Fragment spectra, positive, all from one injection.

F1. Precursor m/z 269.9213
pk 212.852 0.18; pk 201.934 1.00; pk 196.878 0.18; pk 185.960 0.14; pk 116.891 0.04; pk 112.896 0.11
Reads as inorganic or metal-containing ion. Confidence 0.80. It comes off at 0.2 min.

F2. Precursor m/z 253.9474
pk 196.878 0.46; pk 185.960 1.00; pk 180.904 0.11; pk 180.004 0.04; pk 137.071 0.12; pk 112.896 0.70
Reads as inorganic or metal-containing ion. Confidence 0.80. It comes off at 0.2 min.

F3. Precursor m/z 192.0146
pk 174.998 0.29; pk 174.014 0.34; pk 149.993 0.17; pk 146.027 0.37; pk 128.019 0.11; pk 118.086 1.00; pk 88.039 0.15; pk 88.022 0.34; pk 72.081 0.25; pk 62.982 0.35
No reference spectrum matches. No formula scored well. By mass alone: 88.039 C3H6NO2+. It comes off at 0.3 min.

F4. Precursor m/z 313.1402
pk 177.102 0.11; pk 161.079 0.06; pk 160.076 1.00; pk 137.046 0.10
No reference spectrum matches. Candidate ion formulas, none certain: C15H25N2OS2+, score 0.21. By mass alone: 137.046 C5H5N4O+. It comes off at 0.4 min.

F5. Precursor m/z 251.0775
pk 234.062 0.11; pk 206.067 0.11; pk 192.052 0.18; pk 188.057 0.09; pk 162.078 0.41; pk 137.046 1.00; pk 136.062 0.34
The ion is C10H11N4O4+. Another ion of the same compound would help confirm this. It comes off at 0.5 min.

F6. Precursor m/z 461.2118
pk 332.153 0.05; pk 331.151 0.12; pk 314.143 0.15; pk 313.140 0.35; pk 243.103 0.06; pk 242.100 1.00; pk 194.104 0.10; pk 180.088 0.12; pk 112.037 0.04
Tentative composition C18H34N2NaO10+. Confidence 0.62. It comes off at 0.5 min.
Peak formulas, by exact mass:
- 112.037 C3H7NNaO2+
- 242.100 C9H17NNaO5+

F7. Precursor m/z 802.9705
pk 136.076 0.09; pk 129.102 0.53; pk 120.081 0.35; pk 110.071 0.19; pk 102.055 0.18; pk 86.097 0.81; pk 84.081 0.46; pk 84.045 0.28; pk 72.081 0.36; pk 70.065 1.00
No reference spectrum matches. No formula scored well. By mass alone: 136.076 C8H10NO+, 120.081 C8H10N+, 110.071 C5H8N3+, 102.055 C4H8NO2+, 86.097 C5H12N+, 84.081 C5H10N+, 84.045 C4H6NO+, 72.081 C4H10N+, 70.065 C4H8N+. Often a marker: 120.081 (phenylalanine immonium), 110.071 (histidine immonium), 86.097 (leucine or isoleucine immonium); isomers are possible. It comes off at 3.7 min.

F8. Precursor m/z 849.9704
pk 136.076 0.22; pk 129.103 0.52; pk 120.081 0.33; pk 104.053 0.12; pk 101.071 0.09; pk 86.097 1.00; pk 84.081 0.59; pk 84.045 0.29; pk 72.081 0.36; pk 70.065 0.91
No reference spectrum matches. No formula scored well. By mass alone: 136.076 C8H10NO+, 129.103 C6H13N2O+, 120.081 C8H10N+, 101.071 C4H9N2O+, 86.097 C5H12N+, 84.081 C5H10N+, 84.045 C4H6NO+, 72.081 C4H10N+, 70.065 C4H8N+. Often a marker: 136.076 (tyrosine immonium), 120.081 (phenylalanine immonium), 86.097 (leucine or isoleucine immonium); isomers are possible. It comes off at 3.8 min.
